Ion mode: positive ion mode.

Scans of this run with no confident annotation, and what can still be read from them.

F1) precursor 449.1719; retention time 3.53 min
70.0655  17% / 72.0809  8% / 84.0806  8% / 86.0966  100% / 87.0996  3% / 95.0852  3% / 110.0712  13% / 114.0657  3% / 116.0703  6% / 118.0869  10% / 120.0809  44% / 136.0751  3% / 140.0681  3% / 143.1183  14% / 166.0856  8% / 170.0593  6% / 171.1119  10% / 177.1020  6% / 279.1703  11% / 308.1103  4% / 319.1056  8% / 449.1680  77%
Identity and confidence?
Fragments with one fitting formula: 143.1183 C7H15N2O+, 120.0809 C8H10N+, 118.0869 C5H12NO2+, 116.0703 C5H10NO2+, 110.0712 C5H8N3+, 86.0966 C5H12N+, 84.0806 C5H10N+, 72.0809 C4H10N+, 70.0655 C4H8N+. No formula scored well. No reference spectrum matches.

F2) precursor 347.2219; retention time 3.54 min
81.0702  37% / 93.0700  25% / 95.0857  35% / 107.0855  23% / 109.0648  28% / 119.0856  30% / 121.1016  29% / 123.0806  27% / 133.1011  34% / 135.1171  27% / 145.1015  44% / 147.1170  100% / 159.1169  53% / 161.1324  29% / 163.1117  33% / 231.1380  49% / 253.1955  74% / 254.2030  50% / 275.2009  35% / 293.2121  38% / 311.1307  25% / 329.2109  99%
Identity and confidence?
Precursor loses H2O to 329.2109. Fragments with one fitting formula: 161.1324 C12H17+, 159.1169 C12H15+, 147.1170 C11H15+, 145.1015 C11H13+, 135.1171 C10H15+, 133.1011 C10H13+, 121.1016 C9H13+, 119.0856 C9H11+, 107.0855 C8H11+, 95.0857 C7H11+, 93.0700 C7H9+, 81.0702 C6H9+. No formula scored well. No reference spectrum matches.

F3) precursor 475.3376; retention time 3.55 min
70.0656  34% <C4H8N+> / 72.0811  31% <C4H10N+> / 84.0810  92% <C5H10N+> / 86.0967  74% <C5H12N+> / 110.0716  15% / 116.0706  7% <C5H10NO2+> / 120.0806  32% <C8H10N+> / 128.0707  23% <C6H10NO2+> / 130.0863  59% <C6H12NO2+> / 136.0761  7% <C8H10NO+> / 139.1116  25% <C9H15O+> / 147.1126  23% <C6H15N2O2+> / 155.1072  15% <C9H15O2+> / 173.1176  16% <C9H17O3+> / 189.1238  30% <C8H17N2O3+> / 211.1325  25% <C12H19O3+> / 271.2012  63% <C14H27N2O3+> / 275.2009  17% / 293.2112  100% / 311.2211  75% <C18H31O4+> / 343.2226  35% <C17H31N2O5+> / 475.3362  24% <C24H47N2O7+ precursor>
Best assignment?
Tentative composition C24H47N2O7+. Confidence 0.59.

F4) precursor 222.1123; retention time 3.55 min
58.0657  9% <C3H8N+> / 67.0547  13% <C5H7+> / 69.0704  8% <C5H9+> / 81.0701  9% <C6H9+> / 82.0652  51% <C5H8N+> / 84.0810  11% <C5H10N+> / 93.0700  10% <C7H9+> / 94.0655  27% <C6H8N+> / 95.0856  9% <C7H11+> / 107.0854  8% <C8H11+> / 110.0602  45% <C6H8NO+> / 113.0600  9% <C6H9O2+> / 113.9017  6% / 119.0855  11% <C9H11+> / 138.0550  100% <C7H8NO2+> / 148.1124  54% <C10H14N+> / 163.0393  10% <C9H7O3+> / 163.0762  7% <C10H11O2+> / 175.0825  6% / 194.1175  73% <C11H16NO2+> / 199.9966  9% / 222.1128  26% <C12H16NO3+ precursor>
What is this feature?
C12H16NO3+; most likely C12H15NO3 as [M+H]+. No structure assigned. Confidence 0.77.
Possible structures for C12H15NO3 [M+H]+ (probability): 0.42 CCC(C)C1C(=O)OCc2ccc(C=O)n21; 0.03 Cc1ccc(C=O)n1C1C(=O)OC(C)C1C (in silico); 0.55 not listed

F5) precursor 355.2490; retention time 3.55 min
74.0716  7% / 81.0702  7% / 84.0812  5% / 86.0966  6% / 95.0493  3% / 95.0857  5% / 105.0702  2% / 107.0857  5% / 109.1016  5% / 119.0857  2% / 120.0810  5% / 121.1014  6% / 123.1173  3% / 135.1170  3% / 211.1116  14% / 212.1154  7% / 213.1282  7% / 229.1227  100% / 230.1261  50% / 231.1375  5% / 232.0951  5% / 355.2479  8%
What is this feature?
Tentative composition C20H35O5+. This scan alone may not settle the call. Some main peaks are unassigned, so the spectrum may be mixed.

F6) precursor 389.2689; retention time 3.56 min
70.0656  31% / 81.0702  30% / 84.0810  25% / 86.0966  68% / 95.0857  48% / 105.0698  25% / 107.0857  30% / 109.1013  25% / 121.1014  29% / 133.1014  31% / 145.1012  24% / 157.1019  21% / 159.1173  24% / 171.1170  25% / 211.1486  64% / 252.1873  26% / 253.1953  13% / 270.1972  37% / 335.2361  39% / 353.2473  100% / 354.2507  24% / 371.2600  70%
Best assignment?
Precursor loses H2O to 371.2600, 2 H2O to 353.2473, 3 H2O to 335.2361. Fragments with one fitting formula: 171.1170 C13H15+, 159.1173 C12H15+, 157.1019 C12H13+, 145.1012 C11H13+, 133.1014 C10H13+, 121.1014 C9H13+, 109.1013 C8H13+, 107.0857 C8H11+, 105.0698 C8H9+, 95.0857 C7H11+, 86.0966 C5H12N+, 84.0810 C5H10N+, 81.0702 C6H9+, 70.0656 C4H8N+. No formula scored well. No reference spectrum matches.

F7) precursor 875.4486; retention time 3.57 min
70.0655  57% <C4H8N+> / 72.0812  100% <C4H10N+> / 86.0966  53% <C5H12N+> / 87.0556  4% <C3H7N2O+> / 87.1000  4% / 120.0810  40% <C8H10N+> / 129.1020  5% <C6H13N2O+> / 133.1658  5% / 136.0756  6% <C8H10NO+> / 187.1080  38% <C8H15N2O3+> / 219.1497  10% <C13H19N2O+> / 231.0605  8% <C8H11N2O6+> / 247.1440  7% <C14H19N2O2+> / 249.2876  4% / 280.0201  5% <C10H6N3O7+> / 330.1300  41% / 480.6799  5% / 576.2637  7% / 751.4295  5%
What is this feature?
Tentative composition C41H63N8O13+. Confidence 0.59.

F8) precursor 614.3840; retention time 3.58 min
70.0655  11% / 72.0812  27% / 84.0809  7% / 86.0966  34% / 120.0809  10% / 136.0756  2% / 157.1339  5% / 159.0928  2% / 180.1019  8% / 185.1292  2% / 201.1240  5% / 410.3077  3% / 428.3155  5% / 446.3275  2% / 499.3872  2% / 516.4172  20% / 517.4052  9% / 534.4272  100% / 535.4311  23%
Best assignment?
Precursor loses SO3 to 534.4272. Fragments with one fitting formula: 120.0809 C8H10N+, 86.0966 C5H12N+, 84.0809 C5H10N+, 72.0812 C4H10N+, 70.0655 C4H8N+. No formula scored well. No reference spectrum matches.

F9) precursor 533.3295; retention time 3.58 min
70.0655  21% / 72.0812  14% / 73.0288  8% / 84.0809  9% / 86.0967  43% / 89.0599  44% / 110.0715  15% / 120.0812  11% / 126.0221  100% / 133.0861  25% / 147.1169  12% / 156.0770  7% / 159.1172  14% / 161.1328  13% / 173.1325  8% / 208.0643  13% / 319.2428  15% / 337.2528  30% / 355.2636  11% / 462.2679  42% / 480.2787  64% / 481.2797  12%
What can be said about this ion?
Fragments with one fitting formula: 173.1325 C13H17+, 161.1328 C12H17+, 159.1172 C12H15+, 147.1169 C11H15+, 120.0812 C8H10N+, 89.0599 C4H9O2+, 86.0967 C5H12N+, 84.0809 C5H10N+, 73.0288 C3H5O2+, 72.0812 C4H10N+, 70.0655 C4H8N+. No formula scored well. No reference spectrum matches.

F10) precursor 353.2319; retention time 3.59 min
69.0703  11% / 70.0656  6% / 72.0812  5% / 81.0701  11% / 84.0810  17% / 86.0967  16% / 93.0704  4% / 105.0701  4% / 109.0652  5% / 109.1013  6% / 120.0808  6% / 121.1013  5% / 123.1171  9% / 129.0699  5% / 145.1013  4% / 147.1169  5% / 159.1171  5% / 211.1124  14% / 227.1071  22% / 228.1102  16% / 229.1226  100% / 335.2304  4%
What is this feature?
Fragments with one fitting formula: 147.1169 C11H15+, 123.1171 C9H15+, 120.0808 C8H10N+, 109.1013 C8H13+, 109.0652 C7H9O+, 86.0967 C5H12N+, 84.0810 C5H10N+, 81.0701 C6H9+, 70.0656 C4H8N+, 69.0703 C5H9+. No formula scored well. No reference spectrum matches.

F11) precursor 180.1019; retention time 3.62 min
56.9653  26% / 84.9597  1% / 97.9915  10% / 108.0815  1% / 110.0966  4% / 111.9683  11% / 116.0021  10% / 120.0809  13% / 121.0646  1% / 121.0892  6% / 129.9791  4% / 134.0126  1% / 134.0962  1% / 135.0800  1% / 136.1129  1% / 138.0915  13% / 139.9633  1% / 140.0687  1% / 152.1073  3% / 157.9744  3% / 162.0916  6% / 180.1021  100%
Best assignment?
Composition C10H14NO2+; not identified further.

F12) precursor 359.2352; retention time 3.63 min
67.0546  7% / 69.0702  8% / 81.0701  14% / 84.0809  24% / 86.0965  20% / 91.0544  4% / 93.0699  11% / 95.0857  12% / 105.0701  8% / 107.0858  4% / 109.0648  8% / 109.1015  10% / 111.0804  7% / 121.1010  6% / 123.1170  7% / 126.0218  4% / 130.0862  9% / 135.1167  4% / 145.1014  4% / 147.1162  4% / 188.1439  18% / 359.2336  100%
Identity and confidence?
Fragments with one fitting formula: 147.1162 C11H15+, 145.1014 C11H13+, 135.1167 C10H15+, 123.1170 C9H15+, 121.1010 C9H13+, 109.1015 C8H13+, 107.0858 C8H11+, 105.0701 C8H9+, 95.0857 C7H11+, 93.0699 C7H9+, 91.0544 C7H7+, 86.0965 C5H12N+, 84.0809 C5H10N+, 81.0701 C6H9+, 69.0702 C5H9+, 67.0546 C5H7+. No formula scored well. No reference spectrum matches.

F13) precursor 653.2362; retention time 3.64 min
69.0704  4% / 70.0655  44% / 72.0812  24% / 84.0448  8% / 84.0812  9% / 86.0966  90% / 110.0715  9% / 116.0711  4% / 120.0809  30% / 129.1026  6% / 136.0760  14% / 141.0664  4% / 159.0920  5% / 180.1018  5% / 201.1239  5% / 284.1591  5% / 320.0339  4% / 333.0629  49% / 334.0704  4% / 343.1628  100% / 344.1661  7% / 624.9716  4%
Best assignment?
Fragments with one fitting formula: 136.0760 C8H10NO+, 129.1026 C6H13N2O+, 120.0809 C8H10N+, 86.0966 C5H12N+, 84.0812 C5H10N+, 84.0448 C4H6NO+, 72.0812 C4H10N+, 70.0655 C4H8N+. No formula scored well. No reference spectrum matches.

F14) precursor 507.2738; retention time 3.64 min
60.0813  17% <C3H10N+> / 70.0655  38% <C4H8N+> / 72.0812  22% <C4H10N+> / 84.0812  16% <C5H10N+> / 85.0286  42% <C4H5O2+> / 86.0966  91% <C5H12N+> / 93.0699  16% <C7H9+> / 95.0859  13% <C7H11+> / 110.0715  16% / 119.0858  16% <C9H11+> / 120.0811  38% <C8H10N+> / 126.0221  53% <C2H8NO3S+> / 136.0759  12% <C8H10NO+> / 137.0964  15% <C9H13O+> / 144.1023  23% <C7H14NO2+> / 175.1481  19% <C13H19+> / 185.1333  20% <C14H17+> / 203.1436  20% <C14H19O+> / 221.1536  38% <C14H21O2+> / 346.1700  12% <C16H28NO5S+> / 382.2591  50% <C21H36NO5+> / 507.2718  100% <C23H43N2O8S+ precursor>
Annotation?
C23H43N2O8S+; most likely C23H42N2O8S as [M+H]+. No structure assigned. Confidence 0.74.
Possible structures for C23H42N2O8S [M+H]+ (probability): 0.11 C[N+](C)(C)CC(CC(=O)[O-])OC(=O)CCCCCCCC=CCCCC(=O)NCCS(=O)(=O)O (in silico); 0.89 not listed

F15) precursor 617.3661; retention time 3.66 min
70.0655  62% <C4H8N+> / 72.0811  21% <C4H10N+> / 83.0604  8% <C4H7N2+> / 84.0448  10% <C4H6NO+> / 84.0812  11% <C5H10N+> / 86.0967  100% <C5H12N+> / 102.0553  4% / 104.0526  4% / 110.0714  6% <C5H8N3+> / 120.0809  71% <C8H10N+> / 129.1024  5% <C6H13N2O+> / 136.0760  11% <C8H10NO+> / 159.0918  14% <C10H11N2+> / 180.1150  4% / 181.0976  5% <C9H13N2O2+> / 183.1496  16% <C10H19N2O+> / 208.1083  21% <C10H14N3O2+> / 211.1442  6% <C11H19N2O2+> / 215.1395  4% / 217.1354  4% / 233.1657  10% <C14H21N2O+> / 376.2256  4%
Best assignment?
C31H49N6O7+; most likely C31H48N6O7 as [M+H]+. No structure assigned. Confidence 0.75.

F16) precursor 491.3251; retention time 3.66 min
70.0655  15% <C4H8N+> / 72.0812  22% <C4H10N+> / 81.0699  2% / 84.0811  9% <C5H10N+> / 86.0966  100% <C5H12N+> / 93.0703  3% / 104.0526  2% / 110.0714  33% <C5H8N3+> / 114.0660  4% / 116.0709  4% / 120.0810  28% <C8H10N+> / 121.1017  3% / 132.1021  3% / 136.0764  4% / 156.0769  28% <C6H10N3O2+> / 166.0864  4% <C9H12NO2+> / 180.1027  2% / 185.1653  27% <C10H21N2O+> / 213.1592  20% <C11H21N2O2+> / 261.1564  2% / 279.1717  14% <C15H23N2O3+> / 299.0919  3%
Best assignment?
Tentatively CC(C)CC(N)C(=O)NC(CC(C)C)C(=O)NC(C(=O)NC(Cc1ccccc1)C(=O)O)C(C)C or a related isomer (C26H42N4O5, [M+H]+). Likely class: Polypeptides. Confidence 0.52.

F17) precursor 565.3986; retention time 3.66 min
60.0562  3% / 70.0655  37% <C4H8N+> / 72.0813  17% <C4H10N+> / 74.0602  3% <C3H8NO+> / 84.0450  3% <C4H6NO+> / 84.0811  4% <C5H10N+> / 86.0966  62% <C5H12N+> / 104.0532  4% / 110.0716  9% <C5H8N3+> / 112.0869  5% <C5H10N3+> / 115.0867  5% <C5H11N2O+> / 116.0710  15% <C5H10NO2+> / 120.0808  15% <C8H10N+> / 129.1021  4% <C6H13N2O+> / 136.0755  4% <C8H10NO+> / 149.0600  12% <C9H9O2+> / 156.0774  5% <C6H10N3O2+> / 158.0930  20% <C6H12N3O2+> / 159.0932  4% / 163.0392  11% <C9H7O3+> / 175.1197  23% <C6H15N4O2+> / 565.3982  100% <C30H53N4O6+ precursor>
Which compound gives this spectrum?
Tentatively Arg-CA, CC(CCC(=O)NC(CCCNC(=N)N)C(=O)O)C1CCC2C3C(O)CC4CC(O)CCC4(C)C3CC(O)C12C or a related isomer (C30H52N4O6, [M+H]+). Likely class: Steroids and steroid derivatives. Confidence 0.62.

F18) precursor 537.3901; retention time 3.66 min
70.0655  9% <C4H8N+> / 72.0811  42% <C4H10N+> / 84.0810  33% <C5H10N+> / 86.0965  19% <C5H12N+> / 112.0756  7% <C6H10NO+> / 120.0808  9% <C8H10N+> / 129.1023  19% <C6H13N2O+> / 130.0865  11% <C6H12NO2+> / 147.1127  8% <C6H15N2O2+> / 148.0040  100% / 394.3120  10% <C27H40NO+> / 395.3141  6% / 412.3216  8% <C27H42NO2+> / 413.3248  4% <C24H45O5+> / 430.3332  6% <C27H44NO3+> / 448.3440  6% <C27H46NO4+> / 484.2481  5% / 502.2623  11% / 519.4236  11% / 520.2709  6% / 520.4182  9% / 537.3876  7% <C30H53N2O6+ precursor>
Identity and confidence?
C30H53N2O6+; most likely C30H52N2O6 as [M+H]+. No structure assigned. Likely class: Steroids and steroid derivatives. Confidence 0.87.

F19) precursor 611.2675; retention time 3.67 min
70.0656  54% <C4H8N+> / 72.0811  47% <C4H10N+> / 84.0446  11% <C4H6NO+> / 84.0812  9% <C5H10N+> / 86.0967  100% <C5H12N+> / 110.0713  6% / 120.0811  44% <C8H10N+> / 126.0225  50% <C2H8NO3S+> / 136.0759  8% <C8H10NO+> / 157.1341  7% <C8H17N2O+> / 185.1301  6% / 208.0644  22% <C7H14NO4S+> / 227.1433  10% <C16H19O+> / 235.1478  7% / 253.1595  6% / 317.2264  25% / 320.2111  6% / 335.2369  79% / 460.2549  53% / 478.2625  68% / 479.2677  8% / 514.2851  11% <C26H44NO7S+>
Identity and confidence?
Tentative composition C26H47N2O10S2+. Confidence 0.52.

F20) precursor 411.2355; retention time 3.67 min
70.0654  3% / 72.0811  6% / 84.0809  3% / 86.0966  3% / 89.1076  3% / 95.0856  2% / 119.0493  2% / 120.0808  3% / 140.0682  3% / 145.0285  20% <C9H5O2+> / 147.0443  36% <C9H7O2+> / 177.0549  100% <C10H9O3+> / 178.0589  4% / 218.1177  5% / 235.1445  29% / 248.1281  4% / 265.1548  19% / 277.2163  2% / 349.2358  2% / 393.2257  8% <C20H34NaO6+> / 394.3124  3% / 411.2360  40% <C20H36NaO7+ precursor>
What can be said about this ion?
Tentative composition C20H36NaO7+. Another ion of the same compound would help confirm this. Confidence 0.55.

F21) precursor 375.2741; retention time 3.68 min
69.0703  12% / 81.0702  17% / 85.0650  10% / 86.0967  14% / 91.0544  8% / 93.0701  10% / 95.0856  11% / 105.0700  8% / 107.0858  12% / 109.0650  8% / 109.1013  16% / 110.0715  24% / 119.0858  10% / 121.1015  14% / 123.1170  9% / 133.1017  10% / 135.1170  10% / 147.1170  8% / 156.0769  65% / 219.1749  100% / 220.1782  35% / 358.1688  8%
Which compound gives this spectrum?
Fragments with one fitting formula: 147.1170 C11H15+, 135.1170 C10H15+, 133.1017 C10H13+, 123.1170 C9H15+, 121.1015 C9H13+, 119.0858 C9H11+, 109.1013 C8H13+, 107.0858 C8H11+, 105.0700 C8H9+, 95.0856 C7H11+, 93.0701 C7H9+, 91.0544 C7H7+, 86.0967 C5H12N+, 85.0650 C5H9O+, 81.0702 C6H9+, 69.0703 C5H9+. No formula scored well. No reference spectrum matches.

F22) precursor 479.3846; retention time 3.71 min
70.0656  8% <C4H8N+> / 72.0812  65% <C4H10N+> / 86.0966  17% <C5H12N+> / 109.1011  7% <C8H13+> / 126.0222  98% / 147.1172  14% <C11H15+> / 159.1176  15% <C12H15+> / 161.1326  15% <C12H17+> / 173.1321  7% <C13H17+> / 175.1483  7% <C13H19+> / 199.1476  10% <C15H19+> / 208.0646  11% / 319.2419  18% / 337.2522  34% / 355.2635  10% / 426.3364  12% <C28H44NO2+> / 443.3643  16% <C28H47N2O2+> / 444.3464  17% <C28H46NO3+> / 461.3748  17% <C28H49N2O3+> / 462.2669  16% / 462.3590  23% <C28H48NO4+> / 479.3847  100% <C28H51N2O4+ precursor>
Identity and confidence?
[M+H]+ of C28H50N2O4; probably Putrescine-CA, CC(CCC(=O)NCCCCN)C1CCC2C3C(O)CC4CC(O)CCC4(C)C3CC(O)C12C or a near isomer. Likely class: Steroids and steroid derivatives. Confidence 0.81.
Possible structures for C28H50N2O4 [M+H]+ (probability): 0.15 Putrescine-CA, CC(CCC(=O)NCCCCN)C1CCC2C3C(O)CC4CC(O)CCC4(C)C3CC(O)C12C; 0.07 CC(CCC(=O)NCCCCN)C1CCC2C3C(O)C(O)C4CC(O)CCC4(C)C3CCC12C (in silico); 0.78 not listed
